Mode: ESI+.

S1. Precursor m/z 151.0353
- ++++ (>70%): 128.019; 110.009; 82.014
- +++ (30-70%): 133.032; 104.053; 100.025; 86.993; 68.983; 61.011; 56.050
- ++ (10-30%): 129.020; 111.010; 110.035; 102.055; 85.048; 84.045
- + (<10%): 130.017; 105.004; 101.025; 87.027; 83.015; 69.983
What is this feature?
Fragments with one fitting formula: 84.045 C4H6NO+. Formula: undetermined. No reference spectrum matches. Retention time: 0.3 min.

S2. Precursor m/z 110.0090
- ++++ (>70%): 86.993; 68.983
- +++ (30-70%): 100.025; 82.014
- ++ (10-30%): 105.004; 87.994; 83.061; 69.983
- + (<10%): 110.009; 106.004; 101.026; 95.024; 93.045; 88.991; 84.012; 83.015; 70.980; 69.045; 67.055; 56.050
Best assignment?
Probably not a sample metabolite as such: magnesium adduct ion, MgC3H4NO2+. Confidence 0.88. Retention time: 0.3 min.

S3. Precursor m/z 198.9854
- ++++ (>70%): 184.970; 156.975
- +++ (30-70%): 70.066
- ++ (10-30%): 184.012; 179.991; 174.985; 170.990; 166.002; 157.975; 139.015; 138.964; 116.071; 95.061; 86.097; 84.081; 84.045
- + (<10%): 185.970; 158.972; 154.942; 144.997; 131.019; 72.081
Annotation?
Losses from the precursor: CO to 170.990, C2H2O to 156.975, C2H4O2 to 138.964. Formula: undetermined. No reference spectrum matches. Retention time: 0.3 min.

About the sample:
Species: Mus musculus
Acquired on: Q Exactive
Extract: methanol-water (1:1)
Method: C8 column, positive mode, Q Exactive
Latitude and longitude as deposited: 35.19 N, 97.44 W
Material: heart slices
Data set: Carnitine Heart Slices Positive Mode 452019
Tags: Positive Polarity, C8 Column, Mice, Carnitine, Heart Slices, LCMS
